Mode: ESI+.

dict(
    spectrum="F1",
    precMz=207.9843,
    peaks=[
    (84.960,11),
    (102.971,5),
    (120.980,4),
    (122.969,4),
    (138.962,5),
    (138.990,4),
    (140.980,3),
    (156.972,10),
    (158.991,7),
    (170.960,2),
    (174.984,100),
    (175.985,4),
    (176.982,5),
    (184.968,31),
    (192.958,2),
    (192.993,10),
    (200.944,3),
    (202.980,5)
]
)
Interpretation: Likely inorganic or metal-containing ion. Estimated probability 0.80. Retention 199 s.

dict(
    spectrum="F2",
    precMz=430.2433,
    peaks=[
    (81.071,3),
    (84.082,3),
    (99.044,4),
    (102.091,5,"C5H12NO+"),
    (115.038,16,"C5H7O3+"),
    (123.116,17,"C9H15+"),
    (159.065,34,"C7H11O4+"),
    (176.092,4),
    (216.123,100,"C10H18NO4+"),
    (217.127,11),
    (242.138,6,"C12H20NO4+"),
    (430.242,10,"C21H36NO8+ precursor")
]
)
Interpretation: Likely COC(=O)CCC(=O)OCCN1C(C)(C)CC(OC(=O)CCC(=O)OC)CC1(C)C (C21H35NO8, [M+H]+). Likely class: Carboxylic acids and derivatives. Estimated probability 0.78. Retention 204 s.
Structure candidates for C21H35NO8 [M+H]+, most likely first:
- COC(=O)CCC(=O)OCCN1C(C)(C)CC(OC(=O)CCC(=O)OC)CC1(C)C, p=78%
- none of these, p=22%

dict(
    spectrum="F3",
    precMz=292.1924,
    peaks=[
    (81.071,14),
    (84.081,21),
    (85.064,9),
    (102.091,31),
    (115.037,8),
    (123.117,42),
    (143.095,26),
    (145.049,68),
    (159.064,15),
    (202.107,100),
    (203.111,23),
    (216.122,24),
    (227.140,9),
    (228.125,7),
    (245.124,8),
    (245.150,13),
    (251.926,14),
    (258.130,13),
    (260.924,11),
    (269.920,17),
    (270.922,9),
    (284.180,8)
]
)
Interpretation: No confident formula. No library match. Retention 191 s.

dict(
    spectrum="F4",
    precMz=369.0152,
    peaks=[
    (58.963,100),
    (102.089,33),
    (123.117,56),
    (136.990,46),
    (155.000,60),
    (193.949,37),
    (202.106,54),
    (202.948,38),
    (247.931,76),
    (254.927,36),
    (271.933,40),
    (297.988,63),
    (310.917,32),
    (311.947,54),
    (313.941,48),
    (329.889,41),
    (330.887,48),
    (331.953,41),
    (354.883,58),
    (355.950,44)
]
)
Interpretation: Likely inorganic or metal-containing ion. This scan alone may not settle the call. Estimated probability 0.78. Retention 196 s.

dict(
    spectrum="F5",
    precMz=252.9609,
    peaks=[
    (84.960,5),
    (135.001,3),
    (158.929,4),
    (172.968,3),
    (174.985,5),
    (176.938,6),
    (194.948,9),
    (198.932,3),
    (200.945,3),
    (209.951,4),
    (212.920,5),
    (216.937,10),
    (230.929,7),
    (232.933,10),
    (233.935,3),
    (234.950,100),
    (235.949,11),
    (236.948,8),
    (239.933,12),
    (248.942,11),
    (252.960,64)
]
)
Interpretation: Likely inorganic or metal-containing ion. Estimated probability 0.80. Retention 195 s.

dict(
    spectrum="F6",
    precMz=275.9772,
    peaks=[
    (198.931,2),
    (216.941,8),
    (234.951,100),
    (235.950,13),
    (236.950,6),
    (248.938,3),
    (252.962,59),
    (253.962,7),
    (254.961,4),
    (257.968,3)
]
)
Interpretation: Likely inorganic or metal-containing ion. Estimated probability 0.80. Retention 201 s.

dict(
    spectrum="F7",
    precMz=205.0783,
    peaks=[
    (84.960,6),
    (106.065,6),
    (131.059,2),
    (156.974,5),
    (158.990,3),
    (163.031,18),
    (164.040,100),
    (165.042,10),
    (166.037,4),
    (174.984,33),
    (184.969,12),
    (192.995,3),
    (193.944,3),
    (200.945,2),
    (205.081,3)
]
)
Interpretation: Losses from the precursor: C3H6 to 163.031. No confident formula. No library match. Retention 193 s.

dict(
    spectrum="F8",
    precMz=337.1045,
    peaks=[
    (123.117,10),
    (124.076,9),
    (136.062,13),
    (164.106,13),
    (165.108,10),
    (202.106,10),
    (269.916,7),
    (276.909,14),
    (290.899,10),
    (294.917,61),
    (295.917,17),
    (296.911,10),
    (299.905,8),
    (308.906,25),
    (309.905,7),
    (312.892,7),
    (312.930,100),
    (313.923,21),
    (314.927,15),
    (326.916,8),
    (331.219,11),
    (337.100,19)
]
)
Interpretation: No confident formula. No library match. Retention 195 s.

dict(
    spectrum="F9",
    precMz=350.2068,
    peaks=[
    (58.965,6),
    (81.071,13,"C6H9+"),
    (84.082,6,"C5H10N+"),
    (99.044,8,"C5H7O2+"),
    (102.091,6,"C5H12NO+"),
    (115.039,9,"C5H7O3+"),
    (123.116,34,"C9H15+"),
    (143.094,32),
    (145.050,39,"C6H9O4+"),
    (156.102,9,"C8H14NO2+"),
    (159.065,20,"C7H11O4+"),
    (202.107,100,"C9H16NO4+"),
    (203.108,7),
    (216.122,46,"C10H18NO4+"),
    (217.123,6),
    (228.122,9,"C11H18NO4+"),
    (242.139,6,"C12H20NO4+"),
    (243.145,6),
    (247.934,6),
    (271.926,6),
    (324.216,5),
    (329.886,7)
]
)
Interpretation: Ion formula probably C18H28N3O4+. This scan alone may not settle the call. Estimated probability 0.70. Retention 189 s.
Structure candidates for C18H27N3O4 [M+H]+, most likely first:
- Leu-Ala-Phe, CC(C)CC(N)C(=O)NC(C)C(=O)NC(Cc1ccccc1)C(=O)O, p=5%
- Phe-Ala-Ile, CCC(C)C(NC(=O)C(C)NC(=O)C(N)Cc1ccccc1)C(=O)O, p=5%
- Phe-Ile-Ala, CCC(C)C(NC(=O)C(N)Cc1ccccc1)C(=O)NC(C)C(=O)O, p=4%
- Ala-Phe-Leu, CC(C)CC(NC(=O)C(Cc1ccccc1)NC(=O)C(C)N)C(=O)O, p=3%
- Phe-Leu-Ala, CC(C)CC(NC(=O)C(N)Cc1ccccc1)C(=O)NC(C)C(=O)O, p=3%
- none of these, p=80%

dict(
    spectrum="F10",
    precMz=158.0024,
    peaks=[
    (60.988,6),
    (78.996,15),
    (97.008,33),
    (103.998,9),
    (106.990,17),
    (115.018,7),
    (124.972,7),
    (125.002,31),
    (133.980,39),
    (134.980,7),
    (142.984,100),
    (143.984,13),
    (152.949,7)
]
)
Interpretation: Likely inorganic or metal-containing ion. Estimated probability 0.80. Retention 213 s.

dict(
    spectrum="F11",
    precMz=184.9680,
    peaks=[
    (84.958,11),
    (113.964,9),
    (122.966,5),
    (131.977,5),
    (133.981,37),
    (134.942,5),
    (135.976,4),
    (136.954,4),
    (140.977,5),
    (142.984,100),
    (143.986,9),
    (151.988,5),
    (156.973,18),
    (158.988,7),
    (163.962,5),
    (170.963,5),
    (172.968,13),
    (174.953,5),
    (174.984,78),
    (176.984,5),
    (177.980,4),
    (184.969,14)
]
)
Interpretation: Likely inorganic or metal-containing ion. Estimated probability 0.80. Retention 184 s.

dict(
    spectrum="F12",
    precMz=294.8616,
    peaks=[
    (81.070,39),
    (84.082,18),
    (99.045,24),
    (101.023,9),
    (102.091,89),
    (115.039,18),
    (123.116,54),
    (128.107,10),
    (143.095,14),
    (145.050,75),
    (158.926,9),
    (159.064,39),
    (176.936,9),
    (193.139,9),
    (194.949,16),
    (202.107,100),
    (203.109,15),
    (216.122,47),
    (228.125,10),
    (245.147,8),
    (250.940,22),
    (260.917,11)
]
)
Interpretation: No confident formula. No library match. Retention 186 s.

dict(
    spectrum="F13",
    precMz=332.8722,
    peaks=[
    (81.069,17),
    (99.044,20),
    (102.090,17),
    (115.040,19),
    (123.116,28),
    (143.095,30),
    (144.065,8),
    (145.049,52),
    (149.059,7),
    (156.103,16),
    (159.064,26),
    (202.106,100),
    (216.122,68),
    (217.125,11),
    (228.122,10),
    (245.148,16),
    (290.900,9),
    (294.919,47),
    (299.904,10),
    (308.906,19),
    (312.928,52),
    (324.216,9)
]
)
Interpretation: No confident formula. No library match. Retention 206 s.

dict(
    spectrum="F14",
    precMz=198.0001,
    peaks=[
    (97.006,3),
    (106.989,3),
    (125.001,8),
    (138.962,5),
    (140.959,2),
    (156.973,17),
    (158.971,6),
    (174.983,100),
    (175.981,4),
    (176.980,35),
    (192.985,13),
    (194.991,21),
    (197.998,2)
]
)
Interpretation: Likely inorganic or metal-containing ion. Estimated probability 0.80. Retention 181 s.

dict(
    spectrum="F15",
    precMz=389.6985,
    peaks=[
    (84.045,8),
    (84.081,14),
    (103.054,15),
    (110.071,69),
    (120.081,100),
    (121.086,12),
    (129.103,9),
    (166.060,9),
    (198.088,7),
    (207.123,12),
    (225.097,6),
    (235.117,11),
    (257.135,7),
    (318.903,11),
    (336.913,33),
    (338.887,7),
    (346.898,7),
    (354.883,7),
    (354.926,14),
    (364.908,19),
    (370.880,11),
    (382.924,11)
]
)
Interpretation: No confident formula. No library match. Retention 183 s.

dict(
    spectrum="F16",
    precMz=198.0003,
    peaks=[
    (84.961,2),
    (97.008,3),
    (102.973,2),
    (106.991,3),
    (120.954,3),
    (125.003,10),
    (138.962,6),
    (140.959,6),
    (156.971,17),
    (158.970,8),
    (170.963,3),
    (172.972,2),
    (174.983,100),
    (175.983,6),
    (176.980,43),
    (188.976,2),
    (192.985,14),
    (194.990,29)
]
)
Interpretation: Likely inorganic or metal-containing ion. Estimated probability 0.80. Retention 214 s.

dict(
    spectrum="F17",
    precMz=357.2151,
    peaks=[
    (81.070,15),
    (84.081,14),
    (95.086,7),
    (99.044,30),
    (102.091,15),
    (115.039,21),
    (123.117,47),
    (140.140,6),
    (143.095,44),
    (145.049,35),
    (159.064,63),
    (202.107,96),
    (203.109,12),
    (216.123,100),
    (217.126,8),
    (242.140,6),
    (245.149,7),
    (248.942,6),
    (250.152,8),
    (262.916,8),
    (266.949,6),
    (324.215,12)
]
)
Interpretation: Likely magnesium adduct ion: MgC17H34N2O2Cl+. Estimated probability 0.51. Retention 207 s.

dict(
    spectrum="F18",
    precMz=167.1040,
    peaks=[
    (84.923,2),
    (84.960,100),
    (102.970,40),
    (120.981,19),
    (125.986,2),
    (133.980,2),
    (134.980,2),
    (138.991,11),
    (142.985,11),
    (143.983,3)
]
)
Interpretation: Likely inorganic or metal-containing ion. Estimated probability 0.80. Retention 181 s.

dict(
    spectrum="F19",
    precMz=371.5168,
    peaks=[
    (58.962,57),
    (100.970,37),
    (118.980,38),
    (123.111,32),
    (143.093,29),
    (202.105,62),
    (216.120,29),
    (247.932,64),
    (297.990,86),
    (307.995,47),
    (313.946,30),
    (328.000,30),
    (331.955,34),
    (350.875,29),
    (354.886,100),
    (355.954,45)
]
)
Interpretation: Likely inorganic or metal-containing ion. This scan alone may not settle the call. Estimated probability 0.78. Retention 210 s.

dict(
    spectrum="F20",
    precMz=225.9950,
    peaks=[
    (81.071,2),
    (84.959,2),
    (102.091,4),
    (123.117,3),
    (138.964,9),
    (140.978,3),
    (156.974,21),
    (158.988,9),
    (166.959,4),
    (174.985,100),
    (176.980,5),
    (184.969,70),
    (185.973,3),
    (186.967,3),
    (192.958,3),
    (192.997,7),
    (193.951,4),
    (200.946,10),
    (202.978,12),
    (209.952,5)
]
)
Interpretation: Likely inorganic or metal-containing ion. Estimated probability 0.80. Retention 190 s.

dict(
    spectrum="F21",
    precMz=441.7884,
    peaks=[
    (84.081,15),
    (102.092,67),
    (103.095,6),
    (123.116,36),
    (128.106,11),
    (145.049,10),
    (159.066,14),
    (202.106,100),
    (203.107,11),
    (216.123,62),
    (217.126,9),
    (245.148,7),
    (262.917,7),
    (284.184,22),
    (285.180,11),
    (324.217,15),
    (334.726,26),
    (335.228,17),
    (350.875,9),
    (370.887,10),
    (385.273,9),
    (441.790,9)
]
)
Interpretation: No confident formula. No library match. Retention 186 s.

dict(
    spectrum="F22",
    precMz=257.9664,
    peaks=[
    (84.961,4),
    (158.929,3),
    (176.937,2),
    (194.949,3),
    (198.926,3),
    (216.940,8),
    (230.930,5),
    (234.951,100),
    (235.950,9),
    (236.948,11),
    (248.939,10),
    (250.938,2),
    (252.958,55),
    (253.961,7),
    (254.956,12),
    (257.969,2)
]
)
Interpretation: Likely inorganic or metal-containing ion. Estimated probability 0.80. Retention 205 s.

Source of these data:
Organism: Mus musculus
MS platform: impact
Preparation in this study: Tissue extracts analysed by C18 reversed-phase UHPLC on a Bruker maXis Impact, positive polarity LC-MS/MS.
Method: C18 RP-UHPLC positive maXis Impact
Material: cervix
Treatment: GBS colonization
Accession: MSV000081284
